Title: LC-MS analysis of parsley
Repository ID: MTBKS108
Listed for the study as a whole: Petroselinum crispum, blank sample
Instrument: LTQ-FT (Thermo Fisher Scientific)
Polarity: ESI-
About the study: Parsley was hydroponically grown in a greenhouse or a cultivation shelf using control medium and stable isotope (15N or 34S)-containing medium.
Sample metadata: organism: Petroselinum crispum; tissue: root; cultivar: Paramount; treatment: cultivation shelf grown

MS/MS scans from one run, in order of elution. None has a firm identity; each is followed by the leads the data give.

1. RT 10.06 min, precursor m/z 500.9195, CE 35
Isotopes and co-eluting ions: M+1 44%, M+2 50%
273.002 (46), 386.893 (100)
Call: Reads as inorganic or metal-containing ion. Estimated probability 0.80.

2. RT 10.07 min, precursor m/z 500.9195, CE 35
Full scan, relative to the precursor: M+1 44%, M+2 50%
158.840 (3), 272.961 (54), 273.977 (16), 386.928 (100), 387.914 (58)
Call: Reads as inorganic or metal-containing ion. Estimated probability 0.65.

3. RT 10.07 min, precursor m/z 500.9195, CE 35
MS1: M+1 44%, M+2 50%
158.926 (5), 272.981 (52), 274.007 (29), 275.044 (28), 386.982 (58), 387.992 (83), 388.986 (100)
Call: Reads as inorganic or metal-containing ion. This scan alone may not settle the call. Estimated probability 0.78.

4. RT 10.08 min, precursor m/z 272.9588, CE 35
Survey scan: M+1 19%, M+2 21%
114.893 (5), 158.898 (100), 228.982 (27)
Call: Reads as inorganic or metal-containing ion. Estimated probability 0.65.

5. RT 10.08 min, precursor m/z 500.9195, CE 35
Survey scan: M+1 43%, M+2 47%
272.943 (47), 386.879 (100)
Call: Reads as inorganic or metal-containing ion. This scan alone may not settle the call. Estimated probability 0.78.

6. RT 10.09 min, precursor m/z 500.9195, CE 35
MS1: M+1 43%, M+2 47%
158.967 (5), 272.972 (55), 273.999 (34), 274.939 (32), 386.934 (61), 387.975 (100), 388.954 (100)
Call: Reads as inorganic or metal-containing ion. Estimated probability 0.80.

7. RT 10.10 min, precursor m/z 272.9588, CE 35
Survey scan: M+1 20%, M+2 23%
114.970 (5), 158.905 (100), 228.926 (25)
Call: Reads as inorganic or metal-containing ion. Estimated probability 0.80.

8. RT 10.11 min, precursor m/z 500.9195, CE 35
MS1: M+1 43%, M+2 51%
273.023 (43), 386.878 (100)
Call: Reads as inorganic or metal-containing ion. This scan alone may not settle the call. Estimated probability 0.78.

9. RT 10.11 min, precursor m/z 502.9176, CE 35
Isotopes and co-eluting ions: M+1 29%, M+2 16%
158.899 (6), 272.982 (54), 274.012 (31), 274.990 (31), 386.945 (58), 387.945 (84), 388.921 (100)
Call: Reads as inorganic or metal-containing ion. Estimated probability 0.65.

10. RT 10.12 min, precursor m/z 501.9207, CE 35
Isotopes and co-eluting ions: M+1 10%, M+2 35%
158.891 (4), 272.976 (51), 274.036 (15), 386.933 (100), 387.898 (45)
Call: Reads as inorganic or metal-containing ion. Estimated probability 0.65.

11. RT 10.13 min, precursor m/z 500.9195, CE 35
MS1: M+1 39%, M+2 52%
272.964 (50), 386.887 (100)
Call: Reads as inorganic or metal-containing ion. This scan alone may not settle the call. Estimated probability 0.78.

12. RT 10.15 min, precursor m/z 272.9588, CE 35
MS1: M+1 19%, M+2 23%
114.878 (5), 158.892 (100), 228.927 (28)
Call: Reads as inorganic or metal-containing ion. Estimated probability 0.65.

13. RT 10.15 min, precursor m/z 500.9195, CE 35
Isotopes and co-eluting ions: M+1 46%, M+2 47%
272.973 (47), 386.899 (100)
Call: Reads as inorganic or metal-containing ion. This scan alone may not settle the call. Estimated probability 0.78.

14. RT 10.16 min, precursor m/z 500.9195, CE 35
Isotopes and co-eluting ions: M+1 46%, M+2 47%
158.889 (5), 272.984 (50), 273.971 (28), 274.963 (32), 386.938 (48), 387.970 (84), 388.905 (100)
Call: Reads as inorganic or metal-containing ion. Estimated probability 0.80.

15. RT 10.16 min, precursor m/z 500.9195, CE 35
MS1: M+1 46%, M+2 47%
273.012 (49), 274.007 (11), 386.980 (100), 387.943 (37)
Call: Reads as inorganic or metal-containing ion. This scan alone may not settle the call. Estimated probability 0.78.

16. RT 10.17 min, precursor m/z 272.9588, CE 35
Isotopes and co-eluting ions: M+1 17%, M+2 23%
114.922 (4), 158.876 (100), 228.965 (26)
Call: Reads as inorganic or metal-containing ion. Estimated probability 0.65.

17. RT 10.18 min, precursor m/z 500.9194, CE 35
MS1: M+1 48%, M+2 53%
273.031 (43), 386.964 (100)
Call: Reads as inorganic or metal-containing ion. This scan alone may not settle the call. Estimated probability 0.78.

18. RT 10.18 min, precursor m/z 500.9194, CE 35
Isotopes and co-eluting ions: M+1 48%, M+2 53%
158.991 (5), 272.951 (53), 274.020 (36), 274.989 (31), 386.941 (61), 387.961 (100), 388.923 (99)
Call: Reads as inorganic or metal-containing ion. Estimated probability 0.65.

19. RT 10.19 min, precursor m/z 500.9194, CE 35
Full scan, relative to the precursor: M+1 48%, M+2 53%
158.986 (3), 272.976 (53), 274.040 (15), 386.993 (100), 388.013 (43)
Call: Reads as inorganic or metal-containing ion. This scan alone may not settle the call. Estimated probability 0.78.

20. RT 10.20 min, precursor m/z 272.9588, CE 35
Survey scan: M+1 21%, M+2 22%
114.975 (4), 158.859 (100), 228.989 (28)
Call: Reads as inorganic or metal-containing ion. Estimated probability 0.65.

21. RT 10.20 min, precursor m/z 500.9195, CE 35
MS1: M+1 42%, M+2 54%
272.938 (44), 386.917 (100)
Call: Reads as inorganic or metal-containing ion. This scan alone may not settle the call. Estimated probability 0.78.

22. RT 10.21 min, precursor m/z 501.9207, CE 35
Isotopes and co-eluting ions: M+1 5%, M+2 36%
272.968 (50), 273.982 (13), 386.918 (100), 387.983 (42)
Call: Reads as inorganic or metal-containing ion. Estimated probability 0.65.

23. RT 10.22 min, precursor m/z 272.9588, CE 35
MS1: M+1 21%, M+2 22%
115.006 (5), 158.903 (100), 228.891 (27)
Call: Reads as inorganic or metal-containing ion. Estimated probability 0.80.

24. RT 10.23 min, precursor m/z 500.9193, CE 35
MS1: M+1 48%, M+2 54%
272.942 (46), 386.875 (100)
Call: Reads as inorganic or metal-containing ion. This scan alone may not settle the call. Estimated probability 0.78.

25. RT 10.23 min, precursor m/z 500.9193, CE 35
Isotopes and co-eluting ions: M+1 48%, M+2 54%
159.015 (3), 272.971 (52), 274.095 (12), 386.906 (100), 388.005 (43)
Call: Reads as inorganic or metal-containing ion. This scan alone may not settle the call. Estimated probability 0.78.

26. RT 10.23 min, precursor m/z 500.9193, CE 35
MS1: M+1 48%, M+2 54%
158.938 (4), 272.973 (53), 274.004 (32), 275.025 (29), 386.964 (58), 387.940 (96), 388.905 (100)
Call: Reads as inorganic or metal-containing ion. Estimated probability 0.65.

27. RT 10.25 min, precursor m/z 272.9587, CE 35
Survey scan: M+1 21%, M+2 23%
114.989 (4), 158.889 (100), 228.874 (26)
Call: Reads as inorganic or metal-containing ion. Estimated probability 0.65.

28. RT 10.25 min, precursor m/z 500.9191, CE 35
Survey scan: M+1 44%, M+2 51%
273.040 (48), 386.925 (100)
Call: Reads as inorganic or metal-containing ion. This scan alone may not settle the call. Estimated probability 0.78.

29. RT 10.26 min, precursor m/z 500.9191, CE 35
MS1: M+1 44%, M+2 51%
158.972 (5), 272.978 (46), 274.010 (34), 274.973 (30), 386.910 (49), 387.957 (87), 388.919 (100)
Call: Reads as inorganic or metal-containing ion. Estimated probability 0.80.

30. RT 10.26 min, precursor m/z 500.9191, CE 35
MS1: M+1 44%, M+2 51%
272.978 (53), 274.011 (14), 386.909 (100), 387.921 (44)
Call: Reads as inorganic or metal-containing ion. Estimated probability 0.80.

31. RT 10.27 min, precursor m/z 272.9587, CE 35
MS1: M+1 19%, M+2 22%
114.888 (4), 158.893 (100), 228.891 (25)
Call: Reads as inorganic or metal-containing ion. Estimated probability 0.65.

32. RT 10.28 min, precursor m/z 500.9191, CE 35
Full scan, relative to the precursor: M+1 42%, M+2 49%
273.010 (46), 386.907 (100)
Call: Reads as inorganic or metal-containing ion. This scan alone may not settle the call. Estimated probability 0.78.

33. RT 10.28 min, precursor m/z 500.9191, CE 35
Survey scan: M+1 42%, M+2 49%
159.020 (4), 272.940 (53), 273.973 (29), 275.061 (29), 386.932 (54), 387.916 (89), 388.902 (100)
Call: Reads as inorganic or metal-containing ion. Estimated probability 0.65.

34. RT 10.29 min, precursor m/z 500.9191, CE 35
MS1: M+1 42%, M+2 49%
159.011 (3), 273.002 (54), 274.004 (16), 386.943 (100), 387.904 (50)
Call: Reads as inorganic or metal-containing ion. This scan alone may not settle the call. Estimated probability 0.78.
